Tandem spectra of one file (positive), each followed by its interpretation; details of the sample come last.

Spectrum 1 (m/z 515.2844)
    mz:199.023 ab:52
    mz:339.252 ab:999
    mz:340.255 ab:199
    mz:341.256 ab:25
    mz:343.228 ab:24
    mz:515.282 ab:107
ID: Tentative composition C24H44NaO10+. Elutes at 5.4 min.
Candidates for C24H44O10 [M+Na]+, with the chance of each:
  CCCCCCCCCCCCOC(CO)C(OCC(C)O)OC1=C(O)C(=O)OC1C(O)CO, p=0.08
  CC(C)CCCCCCCCCCCC(=O)OCC(O)COC1OC(C(=O)O)C(O)C(O)C1O (in silico), p=0.03
  none of these, p=0.89
Annotated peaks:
  515.282 = precursor
  339.252 = C18H36NaO4+

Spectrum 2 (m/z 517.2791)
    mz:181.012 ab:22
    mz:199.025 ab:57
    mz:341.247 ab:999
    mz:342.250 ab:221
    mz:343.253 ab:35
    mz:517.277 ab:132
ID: C27H42NaO8+; most likely C27H42O8 as [M+Na]+. No structure assigned. This ion alone may not settle the call. Elutes at 5.6 min.
Annotated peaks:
  517.277 = precursor
  341.247 = C21H34NaO2+

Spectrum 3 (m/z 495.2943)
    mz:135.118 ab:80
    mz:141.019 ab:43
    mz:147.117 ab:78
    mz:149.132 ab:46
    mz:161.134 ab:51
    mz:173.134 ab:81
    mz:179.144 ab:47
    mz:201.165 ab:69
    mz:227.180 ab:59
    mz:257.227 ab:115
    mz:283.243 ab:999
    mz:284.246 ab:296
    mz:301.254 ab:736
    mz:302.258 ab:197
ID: C27H43O8+; most likely C27H42O8 as [M+H]+. No structure assigned. Elutes at 5.6 min.
Candidates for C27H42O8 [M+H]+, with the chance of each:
  CC(=O)C1CCC2C3CCC4CC(OC5OC(C(=O)O)C(O)C(O)C5O)CCC4(C)C3CCC12C (in silico), p=0.19
  none of these, p=0.81
Annotated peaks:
  301.254 = C21H33O+
  283.243 = C21H31+
  257.227 = C19H29+
  227.180 = C17H23+
  201.165 = C15H21+
  179.144 = C12H19O+
  173.134 = C13H17+
  161.134 = C12H17+
  149.132 = C11H17+
  147.117 = C11H15+
  141.019 = C6H5O4+
  135.118 = C10H15+

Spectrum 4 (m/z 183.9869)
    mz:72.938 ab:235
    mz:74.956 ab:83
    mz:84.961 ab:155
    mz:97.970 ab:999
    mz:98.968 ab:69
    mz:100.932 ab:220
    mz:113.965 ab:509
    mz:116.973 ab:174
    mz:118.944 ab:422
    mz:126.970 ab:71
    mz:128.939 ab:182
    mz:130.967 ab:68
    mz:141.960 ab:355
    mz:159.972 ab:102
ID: Reads as inorganic or metal-containing ion. Elutes at 12.4 min.

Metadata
Organism or sample type: Homo sapiens
Acquired on: maXis
Study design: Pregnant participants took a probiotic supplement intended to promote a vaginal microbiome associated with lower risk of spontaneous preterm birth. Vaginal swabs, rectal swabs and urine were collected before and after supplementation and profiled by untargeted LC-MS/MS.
Sample: clinical group: pregnant; material: urine; method: C18 RP-UHPLC, positive, Bruker maXis Impact; treatment: after probiotic supplement
Data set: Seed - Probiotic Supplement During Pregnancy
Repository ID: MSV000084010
